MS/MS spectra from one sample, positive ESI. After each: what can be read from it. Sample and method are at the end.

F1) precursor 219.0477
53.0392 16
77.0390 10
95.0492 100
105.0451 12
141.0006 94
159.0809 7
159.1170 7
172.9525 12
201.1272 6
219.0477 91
[M+H]+ of C12H10O2S, probably Diphenylsulfone, O=S(=O)(c1ccccc1)c1ccccc1. Likely class: Benzene and substituted derivatives. (p = 0.87). It comes off at 5.6 min.
Peak assignments: 219.0477 = C12H11O2S+ (precursor); 159.0809 = C11H11O+ (COS lost); 141.0006 = C6H5O2S+ (piece *S(=O)(=O)c1ccccc1); 95.0492 = C6H7O+; 77.0390 = C6H5+ phenyl; 53.0392 = C4H5+
Possible structures for C12H10O2S [M+H]+ (probability): Diphenylsulfone, O=S(=O)(c1ccccc1)c1ccccc1: 87%; none of these: 13%

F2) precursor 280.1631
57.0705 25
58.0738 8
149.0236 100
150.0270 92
Tentatively Dibutyl phthalate, CCCCOC(=O)c1ccccc1C(=O)OCCCC or a related isomer (C16H22O4, [M+H]+). Likely class: Benzene and substituted derivatives. The selected precursor is its M+1 isotope peak. (p = 0.63). It comes off at 9.4 min.

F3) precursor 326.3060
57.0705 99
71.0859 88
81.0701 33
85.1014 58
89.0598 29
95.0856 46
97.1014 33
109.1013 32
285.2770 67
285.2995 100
Ion formula C20H40NO2+; adduct and structure open. (p = 0.99). It comes off at 10.4 min.
Peak assignments: 109.1013 = C8H13+; 97.1014 = C7H13+; 95.0856 = C7H11+; 85.1014 = C6H13+; 81.0701 = C6H9+; 71.0859 = C5H11+; 57.0705 = C4H9+

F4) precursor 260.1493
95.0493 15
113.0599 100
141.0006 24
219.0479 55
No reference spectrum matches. No formula scored well. By mass alone: 113.0599 C6H9O2+, 95.0493 C6H7O+. It comes off at 6.5 min.

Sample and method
Source: Mus musculus
Mass spectrometer: Q Exactive
Preparation in this study: Microflow LC on a Q Exactive.
Study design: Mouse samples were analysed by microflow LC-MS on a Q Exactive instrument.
Method: microflow LC, Q Exactive
Study: 07192021 samples QE data
Tags: mouse
